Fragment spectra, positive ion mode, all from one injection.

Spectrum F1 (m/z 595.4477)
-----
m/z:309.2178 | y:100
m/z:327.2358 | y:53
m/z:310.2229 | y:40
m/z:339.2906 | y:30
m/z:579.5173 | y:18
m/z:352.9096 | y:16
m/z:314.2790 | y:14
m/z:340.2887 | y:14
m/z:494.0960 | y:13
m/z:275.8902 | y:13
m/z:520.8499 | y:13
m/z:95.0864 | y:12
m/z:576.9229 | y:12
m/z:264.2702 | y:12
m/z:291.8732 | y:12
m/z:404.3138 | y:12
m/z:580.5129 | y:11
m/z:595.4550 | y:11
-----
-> Small ions: 95.0864 C7H11+. Formula: undetermined. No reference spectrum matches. Retention 11.7 min.

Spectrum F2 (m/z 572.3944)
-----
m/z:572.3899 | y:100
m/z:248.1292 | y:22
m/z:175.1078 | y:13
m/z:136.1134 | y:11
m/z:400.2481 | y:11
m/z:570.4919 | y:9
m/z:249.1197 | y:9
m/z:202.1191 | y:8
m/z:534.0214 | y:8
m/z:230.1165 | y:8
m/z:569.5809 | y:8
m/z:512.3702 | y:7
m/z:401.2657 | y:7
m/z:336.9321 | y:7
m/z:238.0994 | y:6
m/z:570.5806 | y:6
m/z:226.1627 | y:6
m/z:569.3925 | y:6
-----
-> Losses from the precursor: C2H4O2 to 512.3702. Small ions: 136.1134 C9H14N+. Formula: undetermined. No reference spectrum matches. Retention 13.3 min.

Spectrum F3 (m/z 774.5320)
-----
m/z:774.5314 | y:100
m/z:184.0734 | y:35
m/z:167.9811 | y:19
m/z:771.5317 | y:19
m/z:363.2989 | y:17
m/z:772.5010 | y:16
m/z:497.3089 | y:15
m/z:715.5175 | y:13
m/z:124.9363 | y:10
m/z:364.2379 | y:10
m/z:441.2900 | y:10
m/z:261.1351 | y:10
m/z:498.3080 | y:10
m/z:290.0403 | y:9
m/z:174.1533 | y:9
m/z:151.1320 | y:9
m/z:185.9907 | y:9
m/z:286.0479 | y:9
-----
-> Tentatively the lipid PS 35:2 (C41H76NO10P, [M+H]+). Retention 13.6 min.
Peak assignments: 290.0403 C10H13NO7P+; 363.2989 C20H44O3P+; 774.5314 C41H77NO10P+ (precursor)

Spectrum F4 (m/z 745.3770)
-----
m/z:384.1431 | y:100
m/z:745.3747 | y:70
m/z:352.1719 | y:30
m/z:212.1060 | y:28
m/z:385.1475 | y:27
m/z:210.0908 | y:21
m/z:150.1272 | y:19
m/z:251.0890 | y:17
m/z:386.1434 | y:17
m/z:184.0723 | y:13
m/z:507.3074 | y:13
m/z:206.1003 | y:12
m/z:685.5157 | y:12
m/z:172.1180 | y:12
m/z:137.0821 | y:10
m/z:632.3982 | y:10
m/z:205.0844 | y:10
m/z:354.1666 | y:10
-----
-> Formula: undetermined. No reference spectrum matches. Retention 14.4 min.

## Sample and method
Source given for the study: mixed oral bacterial isolates
Instrument: maXis
Sample: material: biofilm extract
Title: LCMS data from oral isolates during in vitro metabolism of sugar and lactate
